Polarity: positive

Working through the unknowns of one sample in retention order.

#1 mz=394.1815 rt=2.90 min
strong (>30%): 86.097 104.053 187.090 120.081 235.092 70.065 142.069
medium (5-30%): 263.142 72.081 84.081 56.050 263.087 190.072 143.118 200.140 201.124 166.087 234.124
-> Ion formula probably C16H32N3O4S2+. (p = 0.56).
Candidates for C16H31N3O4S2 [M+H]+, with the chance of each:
- Met-Met-Leu, CSCCC(N)C(=O)NC(CCSC)C(=O)NC(CC(C)C)C(=O)O: 32%
- Met-Met-Ile, CCC(C)C(NC(=O)C(CCSC)NC(=O)C(N)CCSC)C(=O)O: 9%
- none of these: 59%
Assigned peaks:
- 56.050 C3H6N+
- 70.065 C4H8N+
- 72.081 C4H10N+
- 84.081 C5H10N+
- 86.097 C5H12N+
- 104.053 C4H10NS+
- 120.081 C8H10N+
- 142.069 C7H12NS+
- 143.118 C7H15N2O+
- 166.087 C9H12NO2+
- 187.090 C8H15N2OS+
- 190.072 C8H16NS2+
- 200.140 C9H18N3O2+
- 201.124 C9H17N2O3+
- 263.142 C11H23N2O3S+

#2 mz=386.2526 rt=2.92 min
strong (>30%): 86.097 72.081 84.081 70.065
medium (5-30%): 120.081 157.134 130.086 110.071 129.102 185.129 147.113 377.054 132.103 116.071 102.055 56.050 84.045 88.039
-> Small ions: 157.134 C8H17N2O+, 147.113 C6H15N2O2+, 132.103 C6H14NO2+, 130.086 C6H12NO2+, 129.102 C6H13N2O+, 120.081 C8H10N+, 116.071 C5H10NO2+, 110.071 C5H8N3+, 102.055 C4H8NO2+, 88.039 C3H6NO2+, 86.097 C5H12N+, 84.081 C5H10N+, 84.045 C4H6NO+, 72.081 C4H10N+, 70.065 C4H8N+, 56.050 C3H6N+. Possible markers: 120.081 (phenylalanine immonium), 86.097 (leucine or isoleucine immonium), 84.081 (lysine or pipecolate immonium). Formula: undetermined. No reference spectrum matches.

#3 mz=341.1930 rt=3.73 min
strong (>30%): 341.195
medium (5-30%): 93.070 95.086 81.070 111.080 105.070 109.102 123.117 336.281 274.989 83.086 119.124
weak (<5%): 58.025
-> Tentatively Salirasib, CC(C)=CCCC(C)=CCCC(C)=CCSc1ccccc1C(=O)O (C22H30O2S, [M+H-H2O]+). (p = 0.67).
Candidates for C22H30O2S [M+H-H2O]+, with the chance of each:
- Salirasib, CC(C)=CCCC(C)=CCCC(C)=CCSc1ccccc1C(=O)O: 67%
- none of these: 33%
Assigned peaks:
- 81.070 C6H9+
- 83.086 C6H11+
- 93.070 C7H9+
- 95.086 C7H11+
- 105.070 C8H9+
- 109.102 C8H13+
- 111.080 C7H11O+
- 123.117 C9H15+
- 341.195 precursor

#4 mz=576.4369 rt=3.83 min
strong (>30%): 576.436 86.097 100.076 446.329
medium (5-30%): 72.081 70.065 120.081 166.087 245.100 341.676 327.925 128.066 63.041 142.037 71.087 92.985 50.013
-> Small ions: 120.081 C8H10N+, 100.076 C5H10NO+, 86.097 C5H12N+, 72.081 C4H10N+, 70.065 C4H8N+. Possible markers: 120.081 (phenylalanine immonium), 86.097 (leucine or isoleucine immonium), 70.065 (proline immonium). Formula candidates: C33H58N3O5+, score 0.34. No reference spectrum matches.

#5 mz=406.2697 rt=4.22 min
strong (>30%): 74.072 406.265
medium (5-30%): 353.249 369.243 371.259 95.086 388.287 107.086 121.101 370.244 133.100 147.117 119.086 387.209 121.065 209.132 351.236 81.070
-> Small ions: 147.117 C11H15+, 121.101 C9H13+, 121.065 C8H9O+, 119.086 C9H11+, 107.086 C8H11+, 95.086 C7H11+, 81.070 C6H9+, 74.072 C2H8N3+. Formula candidates: C22H36N3O4+, score 0.26. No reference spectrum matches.
